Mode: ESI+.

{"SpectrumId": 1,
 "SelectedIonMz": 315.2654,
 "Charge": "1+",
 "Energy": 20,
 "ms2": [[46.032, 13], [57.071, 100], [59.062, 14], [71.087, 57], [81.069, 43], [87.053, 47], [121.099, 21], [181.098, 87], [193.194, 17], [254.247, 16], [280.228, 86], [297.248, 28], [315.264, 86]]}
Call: The ion is C17H35N2O3+. A better scan would help confirm this. RT 129 s.

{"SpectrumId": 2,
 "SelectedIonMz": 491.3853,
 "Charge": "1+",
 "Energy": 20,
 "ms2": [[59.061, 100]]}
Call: Small ions: 59.061 C2H7N2+. Ranked ion formulas (unconfirmed): C29H51N2O4+ (score 0.75, explains 60%). RT 125 s.

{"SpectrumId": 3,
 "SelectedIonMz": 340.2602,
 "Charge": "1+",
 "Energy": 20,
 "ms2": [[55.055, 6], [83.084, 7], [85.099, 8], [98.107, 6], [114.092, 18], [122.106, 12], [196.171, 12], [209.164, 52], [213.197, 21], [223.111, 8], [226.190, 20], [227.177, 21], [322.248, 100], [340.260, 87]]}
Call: Likely O=C1CCCCCNC(=O)CCCCCNC(=O)CCCCCN1 (C18H33N3O3, [M+H]+). Likely class: Lactams. A better scan would help confirm this. RT 113 s.
Fragment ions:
  340.260: C18H34N3O3+ (precursor)
  322.248: C18H32N3O2+ (H2O lost)
  209.164: C12H21N2O+ (C6H13NO2 lost)
  114.092: C6H12NO+
Structure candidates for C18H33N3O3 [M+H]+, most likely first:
  O=C1CCCCCNC(=O)CCCCCNC(=O)CCCCCN1, p=70%
  not listed, p=30%

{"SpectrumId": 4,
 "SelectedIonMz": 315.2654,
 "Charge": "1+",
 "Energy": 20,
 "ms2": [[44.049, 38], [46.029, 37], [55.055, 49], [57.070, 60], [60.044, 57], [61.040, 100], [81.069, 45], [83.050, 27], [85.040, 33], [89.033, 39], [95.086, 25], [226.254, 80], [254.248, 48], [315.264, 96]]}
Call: Ion C17H35N2O3+, likely [M+H]+ of C17H34N2O3; structure open. RT 123 s.
Fragment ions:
  315.264: C17H35N2O3+ (precursor)
  254.248: C16H32NO+ (CH3NO2 lost)
  226.254: C15H32N+ (C2H3NO3 lost)
  95.086: C7H11+
  85.040: C3H5N2O+
  83.050: C5H7O+
  81.069: C6H9+
  60.044: C2H6NO+
  57.070: C4H9+
  46.029: CH4NO+
  44.049: C2H6N+

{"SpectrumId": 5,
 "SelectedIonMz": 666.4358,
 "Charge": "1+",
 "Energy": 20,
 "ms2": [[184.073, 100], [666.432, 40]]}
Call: Tentative composition C33H65NO10P+. RT 124 s.
Fragment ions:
  666.432: C33H65NO10P+ (precursor)
  184.073: C5H15NO4P+

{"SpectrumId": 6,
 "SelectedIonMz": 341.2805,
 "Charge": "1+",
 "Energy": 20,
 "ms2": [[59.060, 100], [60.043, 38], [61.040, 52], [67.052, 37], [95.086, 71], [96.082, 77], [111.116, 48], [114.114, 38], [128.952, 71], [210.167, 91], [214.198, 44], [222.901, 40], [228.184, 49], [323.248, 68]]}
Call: Ion C19H37N2O3+, likely [M+H]+ of C19H36N2O3; structure open. RT 126 s.

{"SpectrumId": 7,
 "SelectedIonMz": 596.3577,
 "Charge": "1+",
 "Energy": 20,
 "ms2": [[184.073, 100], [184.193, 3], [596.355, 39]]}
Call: Probably PC 20:1;O2, C28H54NO10P, as [M+H]+. A better scan would help confirm this. RT 113 s.
Fragment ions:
  596.355: C28H55NO10P+ (precursor)
  184.073: C5H15NO4P+

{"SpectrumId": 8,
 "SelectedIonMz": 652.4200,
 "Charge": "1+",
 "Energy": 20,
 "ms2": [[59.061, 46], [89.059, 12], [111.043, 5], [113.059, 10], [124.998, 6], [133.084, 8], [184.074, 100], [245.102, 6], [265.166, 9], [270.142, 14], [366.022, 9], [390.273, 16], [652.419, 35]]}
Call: The ion is C32H63NO10P+. Likely class: Glycerophospholipids. A better scan would help confirm this. RT 131 s.
Fragment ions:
  652.419: C32H63NO10P+ (precursor)
  245.102: C11H17O6+
  184.074: C5H15NO4P+
  113.059: C6H9O2+
  89.059: C4H9O2+

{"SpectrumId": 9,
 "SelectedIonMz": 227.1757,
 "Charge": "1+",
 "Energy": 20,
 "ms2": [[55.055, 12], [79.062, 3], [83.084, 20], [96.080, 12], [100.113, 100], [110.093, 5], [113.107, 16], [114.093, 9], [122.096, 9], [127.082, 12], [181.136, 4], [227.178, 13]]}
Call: The ion is C12H23N2O2+. A better scan would help confirm this. RT 119 s.
Fragment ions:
  122.096: C8H12N+ (C4H11NO2 lost)
  113.107: C6H13N2+ (C6H10O2 lost)
  100.113: C6H14N+ (C6H9NO2 lost)
  96.080: C6H10N+ (C6H13NO2 lost)
Structure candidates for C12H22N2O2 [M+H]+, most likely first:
  1,8-diazacyclotetradecane-2,7-dione, O=C1CCCCC(=O)NCCCCCCN1, p=42%
  not listed, p=58%

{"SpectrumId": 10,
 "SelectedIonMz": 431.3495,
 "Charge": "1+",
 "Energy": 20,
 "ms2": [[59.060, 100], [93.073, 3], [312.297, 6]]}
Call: Small ions: 59.060 C2H7N2+. Ranked ion formulas (unconfirmed): C23H47N2O5+ (score 0.15, explains 32%). RT 122 s.

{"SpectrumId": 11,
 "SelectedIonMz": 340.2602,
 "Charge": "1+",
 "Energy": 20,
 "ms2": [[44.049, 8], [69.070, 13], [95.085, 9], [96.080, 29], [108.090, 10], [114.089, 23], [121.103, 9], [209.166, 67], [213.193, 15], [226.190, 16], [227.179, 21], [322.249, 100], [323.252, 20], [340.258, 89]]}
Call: Tentatively O=C1CCCCCNC(=O)CCCCCNC(=O)CCCCCN1 or a related isomer (C18H33N3O3, [M+H]+). Likely class: Lactams. RT 117 s.
Fragment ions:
  340.258: C18H34N3O3+ (precursor)
  322.249: C18H32N3O2+ (H2O lost)
  227.179: C17H23+ (CH11N3O3 lost)
  226.190: C12H24N3O+ (C6H10O2 lost)
  96.080: C6H10N+
  95.085: C7H11+
  69.070: C5H9+
  44.049: C2H6N+
Structure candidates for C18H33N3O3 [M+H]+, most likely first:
  O=C1CCCCCNC(=O)CCCCCNC(=O)CCCCCN1, p=42%
  not listed, p=58%

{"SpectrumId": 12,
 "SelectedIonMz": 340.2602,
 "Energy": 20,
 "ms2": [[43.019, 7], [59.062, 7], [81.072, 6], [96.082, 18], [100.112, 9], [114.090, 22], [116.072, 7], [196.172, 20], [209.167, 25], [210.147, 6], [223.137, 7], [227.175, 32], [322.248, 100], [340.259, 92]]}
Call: Likely O=C1CCCCCNC(=O)CCCCCNC(=O)CCCCCN1 (C18H33N3O3, [M+H]+). A better scan would help confirm this. RT 126 s.
Fragment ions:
  340.259: C18H34N3O3+ (precursor)
  322.248: C18H32N3O2+ (H2O lost)
  227.175: C12H23N2O2+ (C6H11NO lost)
  100.112: C6H14N+
  96.082: C6H10N+
Structure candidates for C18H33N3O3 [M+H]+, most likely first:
  O=C1CCCCCNC(=O)CCCCCNC(=O)CCCCCN1, p=71%
  not listed, p=29%

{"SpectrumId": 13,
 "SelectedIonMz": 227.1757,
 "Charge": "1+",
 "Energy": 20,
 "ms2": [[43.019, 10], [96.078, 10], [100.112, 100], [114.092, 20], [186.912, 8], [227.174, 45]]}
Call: The ion is C12H23N2O2+. A better scan would help confirm this. RT 123 s.
Fragment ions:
  227.174: C12H23N2O2+ (precursor)
  100.112: C6H14N+ (C6H9NO2 lost)
Structure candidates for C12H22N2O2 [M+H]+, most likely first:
  1,8-diazacyclotetradecane-2,7-dione, O=C1CCCCC(=O)NCCCCCCN1, p=42%
  not listed, p=58%

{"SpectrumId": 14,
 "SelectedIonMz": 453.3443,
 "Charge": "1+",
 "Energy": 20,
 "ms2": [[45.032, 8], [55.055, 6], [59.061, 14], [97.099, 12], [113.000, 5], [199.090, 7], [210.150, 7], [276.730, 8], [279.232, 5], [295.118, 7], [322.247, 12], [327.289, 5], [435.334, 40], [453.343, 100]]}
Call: Ranked ion formulas (unconfirmed): C24H45N4O4+ (score 0.93, explains 40%). Top candidate: [M+H]+ of C24H44N4O4. Under C24H45N4O4+: fragment formulas: 435.334 C24H43N4O3+, 327.289 C20H39O3+, 279.232 C18H31O2+, 59.061 C2H7N2+. RT 125 s.

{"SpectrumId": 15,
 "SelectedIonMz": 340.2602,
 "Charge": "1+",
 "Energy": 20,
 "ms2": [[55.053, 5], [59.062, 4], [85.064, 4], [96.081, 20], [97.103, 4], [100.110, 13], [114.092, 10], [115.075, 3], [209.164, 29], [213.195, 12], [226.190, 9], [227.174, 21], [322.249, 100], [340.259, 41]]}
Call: Tentatively O=C1CCCCCNC(=O)CCCCCNC(=O)CCCCCN1 or a related isomer (C18H33N3O3, [M+H]+). RT 122 s.
Fragment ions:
  340.259: C18H34N3O3+ (precursor)
  322.249: C18H32N3O2+ (H2O lost)
  213.195: C12H25N2O+ (C6H9NO2 lost)
  209.164: C12H21N2O+ (C6H13NO2 lost)
  114.092: C6H12NO+
  96.081: C6H10N+
Structure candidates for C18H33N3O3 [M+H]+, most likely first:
  O=C1CCCCCNC(=O)CCCCCNC(=O)CCCCCN1, p=42%
  not listed, p=58%

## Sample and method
Species named by the depositors: Mesocricetus auratus
MS platform: Agilent 6545 QTOF
Sample metadata: material: Brain; chromatography: Reversed phase; Agilent InfinityLab Poroshell 120 EC-C18 (100 x 3mm,2.7um)
Project: Advanced Lipidomics Using UHPLC-ESI-QTOF-MS/MS Reveals Novel Lipids in Hibernating Syrian Hamsters
